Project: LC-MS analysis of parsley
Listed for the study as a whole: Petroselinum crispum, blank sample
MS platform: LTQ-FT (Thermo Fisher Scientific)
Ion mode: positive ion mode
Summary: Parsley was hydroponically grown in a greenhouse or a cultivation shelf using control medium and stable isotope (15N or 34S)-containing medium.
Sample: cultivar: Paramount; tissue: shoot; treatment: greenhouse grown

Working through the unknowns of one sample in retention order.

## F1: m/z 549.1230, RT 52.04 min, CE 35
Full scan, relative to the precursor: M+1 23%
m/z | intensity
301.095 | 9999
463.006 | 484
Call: Ion formula probably C25H25O14+. A better scan would help confirm this. Much of the strong signal is not assigned to this ion.

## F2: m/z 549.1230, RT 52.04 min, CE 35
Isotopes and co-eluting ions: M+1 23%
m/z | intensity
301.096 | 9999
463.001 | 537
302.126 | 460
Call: Ion formula probably C25H25O14+. A better scan would help confirm this. Much of the strong signal is not assigned to this ion.

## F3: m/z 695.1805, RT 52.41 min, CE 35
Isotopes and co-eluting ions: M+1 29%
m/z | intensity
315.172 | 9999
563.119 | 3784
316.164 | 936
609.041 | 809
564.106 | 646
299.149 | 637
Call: Ranked ion formulas (unconfirmed): C42H29F2N2O4S+, score 0.23; C39H30F3N2O5S+, score 0.23; C25H36N4O17P+, score 0.14.

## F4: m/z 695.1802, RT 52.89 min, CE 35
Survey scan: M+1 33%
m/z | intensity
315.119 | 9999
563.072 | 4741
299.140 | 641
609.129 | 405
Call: Ranked ion formulas (unconfirmed): C25H36N4O17P+, score 0.13.

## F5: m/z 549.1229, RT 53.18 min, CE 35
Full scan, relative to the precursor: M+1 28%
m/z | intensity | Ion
301.064 | 9999 | 
463.086 | 1294 | C21H19O12+ (loss of C4H6O2)
Call: Ion formula probably C25H25O14+. (p = 0.60).
Possible structures (probability): Peonidin 3-(6''-malonyl-glucoside), COc1cc(-c2[o+]c3cc(O)cc(O)c3cc2OC2OC(COC(=O)CC(=O)O)C(O)C(O)C2O)ccc1O as [M]+: 16%; COc1c(OC2OC(COC(=O)CC(=O)O)C(O)C(O)C2O)cc2oc(-c3ccc(O)cc3)cc(=O)c2c1O as [M+H]+: 4%; Luteolin 4'-methyl ether 7-(6''-malonylglucoside), COc1ccc(-c2cc(=O)c3c(O)cc(OC4OC(COC(=O)CC(=O)O)C(O)C(O)C4O)cc3o2)cc1O as [M+H]+: 3%; COc1c(OC2OC(COC(=O)CC(=O)O)C(O)C(O)C2O)cc2occ(-c3ccc(O)cc3)c(=O)c2c1O as [M+H]+: 3%; not listed: 74%

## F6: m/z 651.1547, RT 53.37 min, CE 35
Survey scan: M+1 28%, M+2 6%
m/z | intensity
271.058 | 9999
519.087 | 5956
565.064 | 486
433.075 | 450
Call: Composition C29H31O17+; not identified further. A better scan would help confirm this.

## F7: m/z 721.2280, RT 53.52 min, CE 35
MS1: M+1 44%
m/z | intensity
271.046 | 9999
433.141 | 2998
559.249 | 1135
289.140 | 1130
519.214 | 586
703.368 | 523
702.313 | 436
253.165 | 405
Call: Ranked ion formulas (unconfirmed): C29H41N2O19+, score 0.19.

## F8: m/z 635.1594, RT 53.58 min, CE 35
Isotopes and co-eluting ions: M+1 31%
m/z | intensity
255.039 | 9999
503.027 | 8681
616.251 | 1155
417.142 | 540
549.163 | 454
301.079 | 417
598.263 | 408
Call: Ranked ion formulas (unconfirmed): C40H25F2N2O2S+, score 0.26.

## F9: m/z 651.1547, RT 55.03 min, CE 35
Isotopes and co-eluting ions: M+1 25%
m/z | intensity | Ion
271.039 | 9999 | 
519.063 | 5790 | C19H19O17+
565.124 | 545 | 
433.159 | 536 | 
Call: Composition C29H31O17+; not identified further. A better scan would help confirm this. (p = 0.96)

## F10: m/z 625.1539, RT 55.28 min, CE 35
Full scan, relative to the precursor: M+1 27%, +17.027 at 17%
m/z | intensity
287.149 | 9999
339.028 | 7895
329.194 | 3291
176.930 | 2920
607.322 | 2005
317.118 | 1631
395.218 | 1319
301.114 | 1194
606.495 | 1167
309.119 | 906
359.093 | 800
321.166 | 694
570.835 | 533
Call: Ranked ion formulas (unconfirmed): C30H34NaO9S2+, score 0.22.

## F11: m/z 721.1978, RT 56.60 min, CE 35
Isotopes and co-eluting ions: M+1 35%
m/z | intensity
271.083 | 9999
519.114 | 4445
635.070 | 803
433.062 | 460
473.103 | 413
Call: Ranked ion formulas (unconfirmed): C34H33N4O14+, score 0.09.

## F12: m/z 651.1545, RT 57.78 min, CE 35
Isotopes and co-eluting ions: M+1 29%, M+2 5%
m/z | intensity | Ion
271.044 | 9999 | C11H11O8+
519.084 | 5815 | 
565.081 | 608 | C24H21O16+ (loss of C5H10O)
433.098 | 535 | C17H21O13+
Call: Composition C29H31O17+; not identified further. A better scan would help confirm this. (p = 0.98)

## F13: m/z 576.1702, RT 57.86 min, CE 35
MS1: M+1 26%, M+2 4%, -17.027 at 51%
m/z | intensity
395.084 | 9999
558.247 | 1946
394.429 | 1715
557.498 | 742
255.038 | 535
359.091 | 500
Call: Ranked ion formulas (unconfirmed): C25H31NNaO13+, score 0.19.

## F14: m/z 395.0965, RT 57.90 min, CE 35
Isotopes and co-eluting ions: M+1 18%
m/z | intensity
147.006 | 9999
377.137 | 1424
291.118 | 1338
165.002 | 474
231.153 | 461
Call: Ranked ion formulas (unconfirmed): C12H20N4O9P+, score 0.24.

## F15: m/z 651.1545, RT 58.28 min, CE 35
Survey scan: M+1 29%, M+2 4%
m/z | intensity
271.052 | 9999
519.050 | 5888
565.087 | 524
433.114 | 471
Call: Composition C29H31O17+; not identified further. A better scan would help confirm this.

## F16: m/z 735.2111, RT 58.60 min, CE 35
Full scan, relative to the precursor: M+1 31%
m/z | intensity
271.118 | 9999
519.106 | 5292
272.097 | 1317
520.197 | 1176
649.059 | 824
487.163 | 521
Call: Ranked ion formulas (unconfirmed): C28H40N4O17P+, score 0.10; C38H41O11P2+, score 0.08.

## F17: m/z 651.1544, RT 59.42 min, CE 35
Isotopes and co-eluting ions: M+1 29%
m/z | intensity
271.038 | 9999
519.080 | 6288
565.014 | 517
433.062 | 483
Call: Ranked ion formulas (unconfirmed): C23H32N4O16P+, score 0.19.

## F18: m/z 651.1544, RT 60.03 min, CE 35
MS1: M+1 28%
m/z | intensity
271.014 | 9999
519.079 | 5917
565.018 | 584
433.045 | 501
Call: Ranked ion formulas (unconfirmed): C23H32N4O16P+, score 0.17.

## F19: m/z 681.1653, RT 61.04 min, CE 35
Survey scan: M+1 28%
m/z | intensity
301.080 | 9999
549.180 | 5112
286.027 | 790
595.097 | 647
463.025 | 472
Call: Ranked ion formulas (unconfirmed): C24H34N4O17P+, score 0.09.

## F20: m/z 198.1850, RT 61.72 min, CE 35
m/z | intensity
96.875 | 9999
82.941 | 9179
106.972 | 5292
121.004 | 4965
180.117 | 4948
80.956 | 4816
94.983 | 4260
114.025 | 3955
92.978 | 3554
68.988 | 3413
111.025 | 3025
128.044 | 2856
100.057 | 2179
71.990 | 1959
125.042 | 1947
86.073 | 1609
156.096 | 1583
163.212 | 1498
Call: Ion formula probably C12H24NO+. Much of the strong signal is not assigned to this ion.

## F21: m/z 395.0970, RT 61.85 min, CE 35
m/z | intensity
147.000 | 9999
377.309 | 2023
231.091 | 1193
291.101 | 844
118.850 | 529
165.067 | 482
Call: Ranked ion formulas (unconfirmed): C19H18ClF2N2O3+, score 0.43.

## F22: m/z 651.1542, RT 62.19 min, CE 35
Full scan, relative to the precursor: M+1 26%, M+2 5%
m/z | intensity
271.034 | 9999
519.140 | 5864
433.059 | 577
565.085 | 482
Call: Ranked ion formulas (unconfirmed): C23H32N4O16P+, score 0.15.

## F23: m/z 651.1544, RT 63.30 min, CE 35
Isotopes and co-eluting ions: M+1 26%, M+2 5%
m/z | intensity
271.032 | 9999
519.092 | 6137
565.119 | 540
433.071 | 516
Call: Ranked ion formulas (unconfirmed): C23H32N4O16P+, score 0.26.

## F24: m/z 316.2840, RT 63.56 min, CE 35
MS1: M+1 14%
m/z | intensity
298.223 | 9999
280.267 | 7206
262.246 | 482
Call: Ion formula probably C18H38NO3+. A better scan would help confirm this. Much of the strong signal is not assigned to this ion.

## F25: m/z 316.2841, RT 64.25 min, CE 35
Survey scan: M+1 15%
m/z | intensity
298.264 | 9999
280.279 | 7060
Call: Ion formula probably C18H38NO3+. A better scan would help confirm this. Much of the strong signal is not assigned to this ion.
